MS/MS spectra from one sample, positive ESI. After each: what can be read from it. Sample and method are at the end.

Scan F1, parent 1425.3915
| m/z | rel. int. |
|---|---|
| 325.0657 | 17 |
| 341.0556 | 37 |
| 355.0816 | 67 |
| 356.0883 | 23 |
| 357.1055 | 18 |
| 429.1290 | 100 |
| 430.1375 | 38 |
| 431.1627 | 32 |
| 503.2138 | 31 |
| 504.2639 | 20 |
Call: Likely siloxane background ion. A better scan would help confirm this. (p = 0.93). tR 70.9 min.

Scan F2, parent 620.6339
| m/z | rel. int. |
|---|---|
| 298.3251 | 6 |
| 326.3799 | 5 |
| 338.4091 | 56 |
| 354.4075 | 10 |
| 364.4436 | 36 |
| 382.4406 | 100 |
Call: The ion is C41H82NO2+. A better scan would help confirm this. tR 71.0 min.

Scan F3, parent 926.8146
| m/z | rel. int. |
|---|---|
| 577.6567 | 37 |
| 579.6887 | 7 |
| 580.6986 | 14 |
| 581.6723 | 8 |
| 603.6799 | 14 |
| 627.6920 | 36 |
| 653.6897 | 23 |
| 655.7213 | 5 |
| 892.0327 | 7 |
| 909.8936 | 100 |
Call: Tentative composition C59H108NO6+. A better scan would help confirm this. tR 71.1 min.

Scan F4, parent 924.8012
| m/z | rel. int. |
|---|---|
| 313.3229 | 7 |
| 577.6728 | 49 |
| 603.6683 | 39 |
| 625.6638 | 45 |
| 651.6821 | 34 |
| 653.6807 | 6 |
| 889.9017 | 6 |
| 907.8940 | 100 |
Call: Tentative composition C59H106NO6+. tR 70.6 min.

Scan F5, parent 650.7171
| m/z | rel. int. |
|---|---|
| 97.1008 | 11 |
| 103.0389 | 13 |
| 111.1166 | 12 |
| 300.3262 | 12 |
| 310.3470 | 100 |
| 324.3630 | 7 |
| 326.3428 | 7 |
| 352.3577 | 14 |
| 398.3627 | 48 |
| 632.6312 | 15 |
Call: Likely inorganic or metal-containing ion. A better scan would help confirm this. (p = 0.74). tR 70.2 min.

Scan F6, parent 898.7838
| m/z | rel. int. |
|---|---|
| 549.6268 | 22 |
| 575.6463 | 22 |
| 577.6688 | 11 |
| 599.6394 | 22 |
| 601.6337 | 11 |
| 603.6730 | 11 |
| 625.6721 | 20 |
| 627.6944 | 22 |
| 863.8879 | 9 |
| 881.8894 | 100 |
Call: Tentative composition C57H104NO6+. A better scan would help confirm this. tR 70.4 min.

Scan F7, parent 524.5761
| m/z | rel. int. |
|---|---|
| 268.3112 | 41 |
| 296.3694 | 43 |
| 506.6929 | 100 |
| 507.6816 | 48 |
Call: Likely inorganic or metal-containing ion. (p = 0.80). tR 70.3 min.

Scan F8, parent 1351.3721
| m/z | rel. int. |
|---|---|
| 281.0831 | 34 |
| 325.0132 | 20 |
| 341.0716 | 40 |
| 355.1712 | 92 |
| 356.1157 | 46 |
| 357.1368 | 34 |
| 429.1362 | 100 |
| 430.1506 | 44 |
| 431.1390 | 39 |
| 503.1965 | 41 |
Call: Likely siloxane background ion. A better scan would help confirm this. (p = 0.93). tR 70.5 min.

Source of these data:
Organism or sample type: Homo sapiens
MS platform: LTQ Orbitrap Velos
Preparation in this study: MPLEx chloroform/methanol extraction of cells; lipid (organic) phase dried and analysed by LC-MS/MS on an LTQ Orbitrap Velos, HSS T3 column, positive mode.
Material: primary lung fibroblasts
Method: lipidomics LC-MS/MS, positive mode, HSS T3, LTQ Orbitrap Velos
Treatment: icMERS-CoV infection
Time: 36 h
Project: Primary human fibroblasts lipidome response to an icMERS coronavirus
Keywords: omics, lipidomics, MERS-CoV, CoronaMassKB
